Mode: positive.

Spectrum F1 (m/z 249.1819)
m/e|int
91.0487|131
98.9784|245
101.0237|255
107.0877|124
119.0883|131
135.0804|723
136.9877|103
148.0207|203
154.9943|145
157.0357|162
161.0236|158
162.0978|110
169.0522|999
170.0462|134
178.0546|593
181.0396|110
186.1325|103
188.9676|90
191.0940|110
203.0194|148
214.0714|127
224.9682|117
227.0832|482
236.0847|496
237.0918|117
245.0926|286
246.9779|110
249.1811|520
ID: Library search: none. No confident formula. Eluted at 6.8 min.

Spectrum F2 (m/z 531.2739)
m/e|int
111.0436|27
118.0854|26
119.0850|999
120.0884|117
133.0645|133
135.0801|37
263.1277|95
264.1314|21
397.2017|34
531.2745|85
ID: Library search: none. Tentative formulas, best first: C25H43N2O8S+ 0.19. Eluted at 6.8 min.

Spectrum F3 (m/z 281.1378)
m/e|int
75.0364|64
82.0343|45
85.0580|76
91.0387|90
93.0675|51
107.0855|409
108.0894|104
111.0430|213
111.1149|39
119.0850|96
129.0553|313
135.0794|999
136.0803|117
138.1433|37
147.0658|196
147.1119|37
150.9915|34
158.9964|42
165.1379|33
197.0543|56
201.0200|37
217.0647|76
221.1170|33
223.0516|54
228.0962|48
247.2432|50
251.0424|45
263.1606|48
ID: The ion is C15H21O5+. A better scan would help confirm this. Estimated probability 0.97. Eluted at 6.8 min.
Peak assignments: 91.0387 C3H7O3+; 107.0855 C8H11+; 119.0850 C9H11+; 129.0553 C6H9O3+; 135.0794 C9H11O+; 147.0658 C6H11O4+

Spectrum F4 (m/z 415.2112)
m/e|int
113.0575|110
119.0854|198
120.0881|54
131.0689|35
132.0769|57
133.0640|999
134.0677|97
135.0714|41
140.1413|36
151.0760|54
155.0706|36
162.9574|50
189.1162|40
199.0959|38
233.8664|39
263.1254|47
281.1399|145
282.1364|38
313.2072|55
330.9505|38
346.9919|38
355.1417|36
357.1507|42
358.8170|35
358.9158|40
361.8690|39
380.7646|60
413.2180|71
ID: Ion formula probably C24H31O6+. Estimated probability 0.60. Eluted at 7.3 min.
Peak assignments: 119.0854 C9H11+; 133.0640 C9H9O+; 151.0760 C9H11O2+

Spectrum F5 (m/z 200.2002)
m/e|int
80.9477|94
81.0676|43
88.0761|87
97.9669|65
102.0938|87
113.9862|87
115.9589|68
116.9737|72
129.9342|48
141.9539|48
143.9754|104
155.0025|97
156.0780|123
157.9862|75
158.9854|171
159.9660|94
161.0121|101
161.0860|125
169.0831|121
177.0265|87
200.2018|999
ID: Ion formula probably C12H26NO+. A better scan would help confirm this. Eluted at 7.3 min.

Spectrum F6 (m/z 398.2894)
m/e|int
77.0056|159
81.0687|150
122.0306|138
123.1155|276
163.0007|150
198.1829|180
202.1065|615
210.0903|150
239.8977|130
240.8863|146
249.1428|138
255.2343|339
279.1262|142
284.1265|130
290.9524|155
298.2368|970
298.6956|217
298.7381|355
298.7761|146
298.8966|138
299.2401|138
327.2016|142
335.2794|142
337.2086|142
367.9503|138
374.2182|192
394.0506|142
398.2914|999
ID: Ion formula probably C22H40NO5+. Eluted at 7.4 min.

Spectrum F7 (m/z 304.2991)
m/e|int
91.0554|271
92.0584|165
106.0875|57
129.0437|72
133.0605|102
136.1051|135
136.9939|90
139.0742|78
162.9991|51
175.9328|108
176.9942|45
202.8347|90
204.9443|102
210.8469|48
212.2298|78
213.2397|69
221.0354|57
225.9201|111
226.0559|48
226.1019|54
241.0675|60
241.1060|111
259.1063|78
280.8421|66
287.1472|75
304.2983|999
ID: Ion formula probably C21H38N+. A better scan would help confirm this. Eluted at 7.6 min.

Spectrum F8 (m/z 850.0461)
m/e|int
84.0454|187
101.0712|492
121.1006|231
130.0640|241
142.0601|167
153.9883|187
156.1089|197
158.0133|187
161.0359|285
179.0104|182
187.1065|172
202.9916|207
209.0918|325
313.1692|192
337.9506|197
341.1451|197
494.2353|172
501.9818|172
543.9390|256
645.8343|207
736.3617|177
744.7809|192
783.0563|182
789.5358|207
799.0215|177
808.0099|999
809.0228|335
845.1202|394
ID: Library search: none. No confident formula. Eluted at 7.7 min.

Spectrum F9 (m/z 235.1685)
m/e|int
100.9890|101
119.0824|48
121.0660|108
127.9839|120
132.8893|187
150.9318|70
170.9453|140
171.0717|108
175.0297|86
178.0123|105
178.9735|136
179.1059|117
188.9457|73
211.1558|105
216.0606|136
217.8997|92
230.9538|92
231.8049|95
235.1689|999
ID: The ion is C15H23O2+. A better scan would help confirm this. Eluted at 7.8 min.

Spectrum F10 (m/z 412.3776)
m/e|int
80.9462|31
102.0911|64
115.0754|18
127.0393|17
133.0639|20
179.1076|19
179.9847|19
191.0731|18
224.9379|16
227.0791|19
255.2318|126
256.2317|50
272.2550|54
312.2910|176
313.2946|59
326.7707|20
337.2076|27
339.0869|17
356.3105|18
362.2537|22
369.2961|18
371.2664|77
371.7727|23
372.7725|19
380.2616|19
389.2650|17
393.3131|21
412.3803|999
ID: Ion formula probably C25H50NO3+. Eluted at 7.8 min.

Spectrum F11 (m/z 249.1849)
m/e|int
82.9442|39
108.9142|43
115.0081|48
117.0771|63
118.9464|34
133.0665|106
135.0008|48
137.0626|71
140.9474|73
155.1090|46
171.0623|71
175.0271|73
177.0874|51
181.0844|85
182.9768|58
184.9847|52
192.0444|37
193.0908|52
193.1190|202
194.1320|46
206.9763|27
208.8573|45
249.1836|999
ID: Ion formula probably C16H25O2+. A better scan would help confirm this. Eluted at 7.9 min.

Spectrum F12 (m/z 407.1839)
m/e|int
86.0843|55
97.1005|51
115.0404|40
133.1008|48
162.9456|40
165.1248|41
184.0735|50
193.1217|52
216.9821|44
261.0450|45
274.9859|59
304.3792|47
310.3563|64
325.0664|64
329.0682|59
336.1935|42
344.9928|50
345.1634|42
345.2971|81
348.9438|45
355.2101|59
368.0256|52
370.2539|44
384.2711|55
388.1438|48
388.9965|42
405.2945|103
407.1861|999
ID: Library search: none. No confident formula. Eluted at 7.9 min.

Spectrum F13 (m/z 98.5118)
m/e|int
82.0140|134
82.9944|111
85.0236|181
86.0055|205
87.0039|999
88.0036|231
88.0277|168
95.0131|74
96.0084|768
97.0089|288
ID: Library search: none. No confident formula. Eluted at 8.0 min.

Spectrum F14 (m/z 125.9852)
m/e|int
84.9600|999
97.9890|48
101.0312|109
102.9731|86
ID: Likely inorganic or metal-containing ion. Estimated probability 0.65. Eluted at 8.1 min.

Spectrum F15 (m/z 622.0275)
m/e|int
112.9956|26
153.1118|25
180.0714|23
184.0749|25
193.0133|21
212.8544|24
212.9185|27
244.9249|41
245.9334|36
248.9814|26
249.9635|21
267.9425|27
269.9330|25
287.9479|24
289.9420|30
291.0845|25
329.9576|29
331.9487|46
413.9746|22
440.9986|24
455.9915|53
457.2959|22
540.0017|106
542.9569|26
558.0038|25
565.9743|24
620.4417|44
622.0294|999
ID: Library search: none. No confident formula. Eluted at 8.1 min.

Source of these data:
MS platform: maXis 4G
Run type: blank
Study: Nobel twin study blood plasma
Accession: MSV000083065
